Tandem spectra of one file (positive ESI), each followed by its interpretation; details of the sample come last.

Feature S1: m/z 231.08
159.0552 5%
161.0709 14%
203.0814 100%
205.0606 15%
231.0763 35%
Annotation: Likely calcium adduct ion: CaC11H15N2O+. Confidence 0.71. Elutes at 4.6 min.

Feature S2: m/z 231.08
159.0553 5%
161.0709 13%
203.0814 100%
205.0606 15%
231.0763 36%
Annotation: Likely calcium adduct ion: CaC11H15N2O+. Confidence 0.71. Elutes at 5.0 min.

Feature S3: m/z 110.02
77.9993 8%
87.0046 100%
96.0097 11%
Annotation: Likely magnesium adduct ion: MgC2H4N3O+. Confidence 0.92. Elutes at 4.8 min.

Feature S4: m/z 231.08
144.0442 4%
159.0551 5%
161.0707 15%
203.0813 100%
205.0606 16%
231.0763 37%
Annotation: Likely calcium adduct ion: CaC11H15N2O+. Confidence 0.71. Elutes at 4.9 min.

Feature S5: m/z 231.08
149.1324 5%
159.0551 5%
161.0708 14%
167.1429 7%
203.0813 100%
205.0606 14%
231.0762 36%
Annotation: Likely calcium adduct ion: CaC11H15N2O+. Confidence 0.71. Elutes at 4.8 min.

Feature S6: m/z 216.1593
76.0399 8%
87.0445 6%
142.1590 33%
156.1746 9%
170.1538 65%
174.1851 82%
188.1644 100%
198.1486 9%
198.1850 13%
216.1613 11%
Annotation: Low-mass fragments fit 170.1538 C10H20NO+, 156.1746 C10H22N+, 142.1590 C9H20N+, 87.0445 C4H7O2+, 76.0399 C2H6NO2+. Elutes at 5.2 min.

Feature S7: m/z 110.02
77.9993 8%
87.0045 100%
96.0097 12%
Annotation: Likely magnesium adduct ion: MgC2H4N3O+. Confidence 0.92. Elutes at 5.2 min.

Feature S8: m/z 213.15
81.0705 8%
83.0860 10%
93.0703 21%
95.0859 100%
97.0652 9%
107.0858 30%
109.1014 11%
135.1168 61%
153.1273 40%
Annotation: Low-mass fragments fit 153.1273 C10H17O+, 135.1168 C10H15+, 109.1014 C8H13+, 107.0858 C8H11+, 97.0652 C6H9O+, 95.0859 C7H11+, 93.0703 C7H9+, 83.0860 C6H11+, 81.0705 C6H9+. Elutes at 5.1 min.

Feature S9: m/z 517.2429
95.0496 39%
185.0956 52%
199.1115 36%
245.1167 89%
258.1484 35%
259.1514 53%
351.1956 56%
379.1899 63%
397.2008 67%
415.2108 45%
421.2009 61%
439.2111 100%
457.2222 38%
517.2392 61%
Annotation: Low-mass fragments fit 95.0496 C6H7O+. Elutes at 5.0 min.

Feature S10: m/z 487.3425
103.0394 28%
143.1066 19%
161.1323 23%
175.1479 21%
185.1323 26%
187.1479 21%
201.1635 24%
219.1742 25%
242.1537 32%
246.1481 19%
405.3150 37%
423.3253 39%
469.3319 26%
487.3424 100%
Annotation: Low-mass fragments fit 161.1323 C12H17+, 143.1066 C8H15O2+, 103.0394 C4H7O3+. Elutes at 4.9 min.

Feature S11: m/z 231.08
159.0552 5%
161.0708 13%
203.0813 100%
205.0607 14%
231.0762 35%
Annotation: Likely calcium adduct ion: CaC11H15N2O+. Confidence 0.71. Elutes at 4.7 min.

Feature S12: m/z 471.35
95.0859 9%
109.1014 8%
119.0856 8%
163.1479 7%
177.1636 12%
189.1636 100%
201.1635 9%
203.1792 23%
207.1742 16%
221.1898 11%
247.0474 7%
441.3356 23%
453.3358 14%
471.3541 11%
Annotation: Low-mass fragments fit 163.1479 C12H19+, 119.0856 C9H11+, 109.1014 C8H13+, 95.0859 C7H11+. Elutes at 4.7 min.

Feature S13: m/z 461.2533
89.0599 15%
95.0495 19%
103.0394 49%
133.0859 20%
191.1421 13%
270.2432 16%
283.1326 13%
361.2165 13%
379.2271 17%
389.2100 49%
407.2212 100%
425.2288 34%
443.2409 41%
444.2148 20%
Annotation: Low-mass fragments fit 133.0859 C6H13O3+, 103.0394 C4H7O3+, 95.0495 C6H7O+, 89.0599 C4H9O2+. Commonly read as 133.0859 (polyethylene glycol unit), 89.0599 (polyethylene glycol unit), though other structures fit. Elutes at 4.9 min.

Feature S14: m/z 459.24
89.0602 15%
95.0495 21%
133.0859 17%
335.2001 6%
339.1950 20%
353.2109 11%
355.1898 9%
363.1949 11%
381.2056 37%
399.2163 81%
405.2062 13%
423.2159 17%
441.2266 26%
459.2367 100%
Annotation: Low-mass fragments fit 133.0859 C6H13O3+, 95.0495 C6H7O+, 89.0602 C4H9O2+. Commonly read as 133.0859 (polyethylene glycol unit), 89.0602 (polyethylene glycol unit), though other structures fit. Elutes at 4.9 min.

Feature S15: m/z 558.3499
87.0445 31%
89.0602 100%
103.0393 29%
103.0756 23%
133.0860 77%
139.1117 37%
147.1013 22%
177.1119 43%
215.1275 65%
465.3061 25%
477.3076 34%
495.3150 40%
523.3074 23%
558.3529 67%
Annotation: Low-mass fragments fit 147.1013 C7H15O3+, 139.1117 C9H15O+, 133.0860 C6H13O3+, 103.0756 C5H11O2+, 103.0393 C4H7O3+, 89.0602 C4H9O2+, 87.0445 C4H7O2+. Commonly read as 133.0860 (polyethylene glycol unit), 89.0602 (polyethylene glycol unit), though other structures fit. Elutes at 4.6 min.

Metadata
Organism or sample type: Homo sapiens
MS platform: Q Exactive
Method: Q Exactive
Material: feces
Title: AMG SeedGrant
Keywords: fecal, American gut, uk gut
